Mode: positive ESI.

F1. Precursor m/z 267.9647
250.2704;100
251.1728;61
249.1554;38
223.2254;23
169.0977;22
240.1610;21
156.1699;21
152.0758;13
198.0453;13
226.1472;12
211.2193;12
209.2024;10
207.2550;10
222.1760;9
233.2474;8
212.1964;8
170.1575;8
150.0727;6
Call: Reads as inorganic or metal-containing ion. A better scan would help confirm this. Confidence 0.78. It comes off at 2182 s.

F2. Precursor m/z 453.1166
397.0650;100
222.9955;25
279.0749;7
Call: Tentative composition C22H22NaO9+. A better scan would help confirm this. It comes off at 2272 s.

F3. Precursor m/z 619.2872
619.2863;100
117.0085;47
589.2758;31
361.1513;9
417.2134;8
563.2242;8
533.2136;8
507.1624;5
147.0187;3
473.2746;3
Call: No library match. Tentative formulas, best first: C31H43N2O11+ 0.10. Precursor loses CH2O to 589.2758, C4H8 to 563.2242. It comes off at 2049 s.

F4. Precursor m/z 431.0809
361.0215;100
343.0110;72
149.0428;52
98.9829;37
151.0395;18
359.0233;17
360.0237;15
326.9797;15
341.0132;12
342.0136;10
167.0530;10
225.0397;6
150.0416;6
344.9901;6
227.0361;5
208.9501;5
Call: Reads as inorganic or metal-containing ion. A better scan would help confirm this. Confidence 0.78. It comes off at 3047 s.

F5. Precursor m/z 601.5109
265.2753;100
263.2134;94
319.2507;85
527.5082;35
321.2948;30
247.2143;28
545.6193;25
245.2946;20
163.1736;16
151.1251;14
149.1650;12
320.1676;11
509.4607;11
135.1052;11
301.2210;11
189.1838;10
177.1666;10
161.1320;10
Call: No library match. Formula: undetermined. Precursor loses C2H2O3 to 527.5082. Fragments with one fitting formula: 161.1320 C12H17+. It comes off at 3280 s.

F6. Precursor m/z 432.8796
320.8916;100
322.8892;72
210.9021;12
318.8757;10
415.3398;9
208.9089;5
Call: Reads as inorganic or metal-containing ion. Confidence 0.80. It comes off at 2443 s.

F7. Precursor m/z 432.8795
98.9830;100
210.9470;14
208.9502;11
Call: Reads as inorganic or metal-containing ion. Confidence 0.80. It comes off at 2164 s.

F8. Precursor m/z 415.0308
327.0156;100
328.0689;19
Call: Reads as inorganic or metal-containing ion. A better scan would help confirm this. Confidence 0.78. It comes off at 3345 s.

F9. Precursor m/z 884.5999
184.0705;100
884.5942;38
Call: Tentative composition C48H87NO11P+. It comes off at 3114 s.

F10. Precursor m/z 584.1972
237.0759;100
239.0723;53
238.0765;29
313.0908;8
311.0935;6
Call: Tentative composition C26H34NO14+. A better scan would help confirm this. Confidence 0.75. It comes off at 2891 s.
Peak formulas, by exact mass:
m/z 237.0759 C12H13O5+
m/z 313.0908 C14H17O8+

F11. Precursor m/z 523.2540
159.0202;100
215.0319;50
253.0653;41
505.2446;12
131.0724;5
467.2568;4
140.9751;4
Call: [M+Na]+ of C27H32N8O2; best candidate, uncertain: Adavosertib, C=CCn1c(=O)c2cnc(Nc3ccc(N4CCN(C)CC4)cc3)nc2n1-c1cccc(C(C)(C)O)n1. Confidence 0.65. It comes off at 2707 s.
Peak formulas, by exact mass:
m/z 505.2446 C27H30N8NaO+ loss of H2O
Candidates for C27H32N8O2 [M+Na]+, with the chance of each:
65% Adavosertib, C=CCn1c(=O)c2cnc(Nc3ccc(N4CCN(C)CC4)cc3)nc2n1-c1cccc(C(C)(C)O)n1
35% not listed

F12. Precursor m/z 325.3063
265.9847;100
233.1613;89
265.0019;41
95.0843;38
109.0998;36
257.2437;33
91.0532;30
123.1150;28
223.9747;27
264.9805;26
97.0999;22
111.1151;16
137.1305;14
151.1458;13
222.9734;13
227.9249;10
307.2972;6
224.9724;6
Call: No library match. Formula: undetermined. Precursor loses C5H8 to 257.2437. It comes off at 2102 s.

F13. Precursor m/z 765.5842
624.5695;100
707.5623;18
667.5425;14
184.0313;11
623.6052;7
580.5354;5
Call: Tentatively the lipid PS O-35:0 (C41H82NO9P, [M+H]+). What was isolated is the M+1 isotope of that ion. Confidence 0.54. It comes off at 3108 s.

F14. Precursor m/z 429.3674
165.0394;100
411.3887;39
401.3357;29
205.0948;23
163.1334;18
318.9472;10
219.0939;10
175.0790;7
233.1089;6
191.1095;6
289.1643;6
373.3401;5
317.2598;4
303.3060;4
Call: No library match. Formula: undetermined. Precursor loses C2H4 to 401.3357. Fragments with one fitting formula: 163.1334 C8H19O3+. It comes off at 2823 s.

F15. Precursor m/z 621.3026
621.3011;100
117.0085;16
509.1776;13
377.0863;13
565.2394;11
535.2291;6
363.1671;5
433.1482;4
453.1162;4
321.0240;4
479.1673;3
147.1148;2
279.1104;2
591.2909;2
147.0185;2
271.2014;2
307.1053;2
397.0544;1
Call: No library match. Tentative formulas, best first: C31H45N2O11+ 0.12. Precursor loses CH2O to 591.2909, C4H8 to 565.2394. It comes off at 2405 s.

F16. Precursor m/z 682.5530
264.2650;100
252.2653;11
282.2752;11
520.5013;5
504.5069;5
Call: Reads as inorganic or metal-containing ion. A better scan would help confirm this. Confidence 0.78. It comes off at 3148 s.

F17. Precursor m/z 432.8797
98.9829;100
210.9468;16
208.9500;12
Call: Reads as inorganic or metal-containing ion. Confidence 0.80. It comes off at 2082 s.

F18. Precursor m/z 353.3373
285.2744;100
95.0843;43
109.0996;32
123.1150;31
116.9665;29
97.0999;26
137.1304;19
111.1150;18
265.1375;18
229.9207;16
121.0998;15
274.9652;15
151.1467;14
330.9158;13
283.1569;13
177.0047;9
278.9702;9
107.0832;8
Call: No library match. Formula: undetermined. Precursor loses C5H8 to 285.2744. It comes off at 2664 s.

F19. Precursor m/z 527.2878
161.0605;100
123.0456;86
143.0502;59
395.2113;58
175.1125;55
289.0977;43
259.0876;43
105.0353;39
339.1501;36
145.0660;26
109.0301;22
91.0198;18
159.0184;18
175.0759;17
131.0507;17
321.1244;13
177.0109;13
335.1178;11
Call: Tentative composition C28H39N4O6+. A better scan would help confirm this. Confidence 0.63. It comes off at 2246 s.
Peak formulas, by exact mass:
m/z 161.0605 C10H9O2+
m/z 175.0759 C11H11O2+
m/z 175.1125 C12H15O+
m/z 259.0876 C17H11N2O+
m/z 289.0977 C18H13N2O2+
m/z 321.1244 C19H17N2O3+
m/z 395.2113 C27H27N2O+ loss of CH12N2O5

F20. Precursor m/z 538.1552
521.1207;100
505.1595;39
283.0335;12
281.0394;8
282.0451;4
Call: Tentative composition C24H28NO13+. It comes off at 3342 s.

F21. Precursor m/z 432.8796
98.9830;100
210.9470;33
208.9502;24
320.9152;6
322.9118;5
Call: Reads as inorganic or metal-containing ion. Confidence 0.80. It comes off at 2226 s.

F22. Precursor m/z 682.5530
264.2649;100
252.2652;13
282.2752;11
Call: Reads as inorganic or metal-containing ion. A better scan would help confirm this. Confidence 0.78. It comes off at 2504 s.

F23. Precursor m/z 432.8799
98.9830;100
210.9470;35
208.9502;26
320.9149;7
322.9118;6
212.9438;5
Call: Reads as inorganic or metal-containing ion. Confidence 0.80. It comes off at 2366 s.

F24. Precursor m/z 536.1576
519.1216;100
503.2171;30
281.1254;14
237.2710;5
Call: Reads as siloxane background ion. A better scan would help confirm this. Confidence 0.93. It comes off at 3339 s.

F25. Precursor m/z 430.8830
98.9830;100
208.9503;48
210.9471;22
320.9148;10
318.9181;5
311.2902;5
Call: Reads as inorganic or metal-containing ion. Confidence 0.80. It comes off at 2364 s.

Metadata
Organism or sample type: Homo sapiens
Acquired on: LTQ Orbitrap Velos
Preparation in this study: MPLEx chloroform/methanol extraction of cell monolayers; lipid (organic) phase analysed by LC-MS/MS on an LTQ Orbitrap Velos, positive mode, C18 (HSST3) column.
Material: cultured lung cells, lipid extract
Extract: MPLEx chloroform/methanol, organic phase (lipids)
Method: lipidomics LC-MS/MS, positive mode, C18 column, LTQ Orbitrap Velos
Time: 0 h
Strain: Calu-3
Treatment: pandemic H1N1 influenza virus (Cal04)
Title: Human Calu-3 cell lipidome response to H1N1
